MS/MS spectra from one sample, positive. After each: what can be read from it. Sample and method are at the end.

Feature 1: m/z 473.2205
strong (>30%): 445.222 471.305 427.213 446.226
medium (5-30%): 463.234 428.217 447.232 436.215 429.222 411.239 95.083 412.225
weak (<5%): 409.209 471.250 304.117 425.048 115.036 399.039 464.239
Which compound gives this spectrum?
Precursor loses CO to 445.222, CH2O2 to 427.213. Elutes at 5.8 min.

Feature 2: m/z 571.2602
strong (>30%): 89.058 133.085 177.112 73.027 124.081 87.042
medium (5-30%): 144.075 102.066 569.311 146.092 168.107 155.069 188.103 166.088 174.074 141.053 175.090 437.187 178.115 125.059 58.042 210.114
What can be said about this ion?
Fragments with one fitting formula: 155.069 C8H11O3+, 144.075 C5H10N3O2+, 125.059 C7H9O2+, 89.058 C4H9O2+, 73.027 C3H5O2+. Commonly read as 89.058 (polyethylene glycol unit), though other structures fit. Elutes at 5.8 min.

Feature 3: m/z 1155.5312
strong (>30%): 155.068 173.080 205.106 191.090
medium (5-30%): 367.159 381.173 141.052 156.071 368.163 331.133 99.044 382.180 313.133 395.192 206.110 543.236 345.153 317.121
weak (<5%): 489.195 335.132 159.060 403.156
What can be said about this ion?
Fragments with one fitting formula: 155.068 C8H11O3+, 99.044 C5H7O2+. Elutes at 5.8 min.

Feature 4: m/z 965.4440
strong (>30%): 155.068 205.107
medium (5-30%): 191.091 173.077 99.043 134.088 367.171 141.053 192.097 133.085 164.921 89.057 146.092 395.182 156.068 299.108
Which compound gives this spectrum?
Fragments with one fitting formula: 99.043 C5H7O2+. Elutes at 5.8 min.

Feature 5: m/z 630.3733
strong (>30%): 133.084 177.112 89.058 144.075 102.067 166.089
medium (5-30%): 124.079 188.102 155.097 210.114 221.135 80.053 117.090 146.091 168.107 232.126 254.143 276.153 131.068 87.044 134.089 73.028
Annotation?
Fragments with one fitting formula: 146.091 C5H12N3O2+, 144.075 C5H10N3O2+, 117.090 C6H13O2+, 89.058 C4H9O2+, 87.044 C4H7O2+, 73.028 C3H5O2+. Commonly read as 89.058 (polyethylene glycol unit), though other structures fit. Elutes at 5.8 min.

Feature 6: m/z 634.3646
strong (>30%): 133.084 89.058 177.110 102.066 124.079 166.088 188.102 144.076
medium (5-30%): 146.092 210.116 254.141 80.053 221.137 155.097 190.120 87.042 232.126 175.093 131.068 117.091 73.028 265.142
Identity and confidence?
Fragments with one fitting formula: 117.091 C6H13O2+, 73.028 C3H5O2+. Elutes at 5.9 min.

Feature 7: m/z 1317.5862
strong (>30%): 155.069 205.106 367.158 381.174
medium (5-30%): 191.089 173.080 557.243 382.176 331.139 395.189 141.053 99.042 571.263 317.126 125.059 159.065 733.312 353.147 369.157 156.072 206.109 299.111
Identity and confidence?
Fragments with one fitting formula: 159.065 C8H7N4+, 155.069 C8H11O3+, 141.053 C7H9O3+, 125.059 C7H9O2+. Elutes at 5.9 min.

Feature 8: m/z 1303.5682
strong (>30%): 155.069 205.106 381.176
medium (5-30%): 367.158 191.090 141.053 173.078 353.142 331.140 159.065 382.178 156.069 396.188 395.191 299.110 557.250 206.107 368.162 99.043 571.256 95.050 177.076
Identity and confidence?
Fragments with one fitting formula: 159.065 C8H7N4+, 155.069 C8H11O3+, 141.053 C7H9O3+. Elutes at 5.9 min.

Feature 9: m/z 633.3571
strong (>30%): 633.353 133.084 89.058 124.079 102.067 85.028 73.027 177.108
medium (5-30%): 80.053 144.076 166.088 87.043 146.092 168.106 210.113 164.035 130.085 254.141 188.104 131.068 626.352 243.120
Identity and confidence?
Fragments with one fitting formula: 130.085 C6H12NO2+, 89.058 C4H9O2+, 87.043 C4H7O2+, 85.028 C4H5O2+, 73.027 C3H5O2+. Commonly read as 89.058 (polyethylene glycol unit), though other structures fit. Elutes at 5.9 min.

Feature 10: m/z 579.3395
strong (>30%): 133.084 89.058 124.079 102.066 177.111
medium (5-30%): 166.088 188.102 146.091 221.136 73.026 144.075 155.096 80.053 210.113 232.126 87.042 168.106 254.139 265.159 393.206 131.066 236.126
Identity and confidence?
Fragments with one fitting formula: 144.075 C5H10N3O2+, 89.058 C4H9O2+. Commonly read as 89.058 (polyethylene glycol unit), though other structures fit. Elutes at 5.9 min.

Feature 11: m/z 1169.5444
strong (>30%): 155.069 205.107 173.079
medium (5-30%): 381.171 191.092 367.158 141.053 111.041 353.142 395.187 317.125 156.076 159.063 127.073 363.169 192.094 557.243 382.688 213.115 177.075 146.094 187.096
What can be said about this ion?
Fragments with one fitting formula: 155.069 C8H11O3+, 141.053 C7H9O3+. Elutes at 5.9 min.

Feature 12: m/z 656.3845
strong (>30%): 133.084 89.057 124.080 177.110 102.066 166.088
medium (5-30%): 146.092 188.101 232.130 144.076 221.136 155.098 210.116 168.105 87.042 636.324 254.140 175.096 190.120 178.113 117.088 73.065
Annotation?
Fragments with one fitting formula: 73.065 C4H9O+. Elutes at 5.9 min.

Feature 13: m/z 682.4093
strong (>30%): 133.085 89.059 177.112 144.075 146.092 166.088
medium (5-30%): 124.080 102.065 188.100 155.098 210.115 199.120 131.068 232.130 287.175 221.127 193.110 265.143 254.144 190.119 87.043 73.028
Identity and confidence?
Fragments with one fitting formula: 144.075 C5H10N3O2+, 89.059 C4H9O2+, 87.043 C4H7O2+, 73.028 C3H5O2+. Commonly read as 89.059 (polyethylene glycol unit), though other structures fit. Elutes at 5.9 min.

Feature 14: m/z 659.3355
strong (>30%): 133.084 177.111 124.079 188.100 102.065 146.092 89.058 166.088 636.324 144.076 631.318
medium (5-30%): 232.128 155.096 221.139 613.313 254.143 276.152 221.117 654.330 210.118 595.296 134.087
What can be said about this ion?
Fragments with one fitting formula: 89.058 C4H9O2+. Commonly read as 89.058 (polyethylene glycol unit), though other structures fit. Elutes at 6.0 min.

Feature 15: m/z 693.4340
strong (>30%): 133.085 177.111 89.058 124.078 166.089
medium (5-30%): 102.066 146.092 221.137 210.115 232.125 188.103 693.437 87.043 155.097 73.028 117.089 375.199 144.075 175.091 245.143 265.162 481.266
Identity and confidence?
Fragments with one fitting formula: 144.075 C5H10N3O2+, 89.058 C4H9O2+, 87.043 C4H7O2+, 73.028 C3H5O2+. Commonly read as 89.058 (polyethylene glycol unit), though other structures fit. Elutes at 6.0 min.

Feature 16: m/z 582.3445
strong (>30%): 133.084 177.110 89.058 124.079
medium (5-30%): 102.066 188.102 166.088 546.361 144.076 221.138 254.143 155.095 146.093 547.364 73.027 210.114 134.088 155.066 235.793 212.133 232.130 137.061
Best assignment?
Fragments with one fitting formula: 89.058 C4H9O2+, 73.027 C3H5O2+. Commonly read as 89.058 (polyethylene glycol unit), though other structures fit. Elutes at 6.0 min.

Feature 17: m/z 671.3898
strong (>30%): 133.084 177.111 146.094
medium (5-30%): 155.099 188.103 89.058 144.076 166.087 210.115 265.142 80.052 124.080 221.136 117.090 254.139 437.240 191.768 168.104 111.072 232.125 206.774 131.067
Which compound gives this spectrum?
Fragments with one fitting formula: 146.094 C10H12N+, 117.090 C6H13O2+. Elutes at 6.2 min.

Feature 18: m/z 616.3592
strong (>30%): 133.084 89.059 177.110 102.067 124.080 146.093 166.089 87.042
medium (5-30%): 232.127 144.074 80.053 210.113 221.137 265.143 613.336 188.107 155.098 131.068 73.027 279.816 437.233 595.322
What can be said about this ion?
Fragments with one fitting formula: 89.059 C4H9O2+, 73.027 C3H5O2+. Commonly read as 89.059 (polyethylene glycol unit), though other structures fit. Elutes at 6.2 min.

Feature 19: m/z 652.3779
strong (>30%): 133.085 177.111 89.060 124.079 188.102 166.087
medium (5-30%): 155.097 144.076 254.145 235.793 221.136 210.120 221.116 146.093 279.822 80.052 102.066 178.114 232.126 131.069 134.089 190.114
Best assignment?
Fragments with one fitting formula: 131.069 C6H11O3+. Elutes at 6.2 min.

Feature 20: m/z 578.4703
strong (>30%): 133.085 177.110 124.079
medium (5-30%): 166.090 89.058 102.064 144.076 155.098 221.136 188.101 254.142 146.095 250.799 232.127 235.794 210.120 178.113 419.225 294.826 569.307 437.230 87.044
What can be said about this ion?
Fragments with one fitting formula: 146.095 C10H12N+. Elutes at 6.2 min.

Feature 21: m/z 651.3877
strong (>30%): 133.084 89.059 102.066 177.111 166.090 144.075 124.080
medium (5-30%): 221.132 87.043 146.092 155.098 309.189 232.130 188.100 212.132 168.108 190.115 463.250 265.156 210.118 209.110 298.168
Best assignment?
Fragments with one fitting formula: 144.075 C5H10N3O2+, 89.059 C4H9O2+, 87.043 C4H7O2+. Commonly read as 89.059 (polyethylene glycol unit), though other structures fit. Elutes at 6.2 min.

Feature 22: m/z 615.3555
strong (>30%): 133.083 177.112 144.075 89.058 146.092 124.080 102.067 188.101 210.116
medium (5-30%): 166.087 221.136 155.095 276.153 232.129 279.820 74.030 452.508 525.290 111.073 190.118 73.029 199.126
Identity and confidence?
Fragments with one fitting formula: 144.075 C5H10N3O2+. Elutes at 6.2 min.

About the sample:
Organism or sample type: Homo sapiens
Acquired on: maXis
Preparation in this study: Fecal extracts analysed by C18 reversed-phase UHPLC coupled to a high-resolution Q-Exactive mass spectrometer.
Study design: Untargeted metabolomics of human fecal samples from people with inflammatory bowel disease (Crohn's disease, ulcerative colitis) and healthy people, to relate metabolite profiles to disease group and severity. Runs include extraction blanks, no-injection blanks and standard mixes.
Run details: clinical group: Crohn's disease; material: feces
Dataset: IBD Severity Part 2 Human Samples
Keywords: Human, IBD, Fecal, Serum
Repository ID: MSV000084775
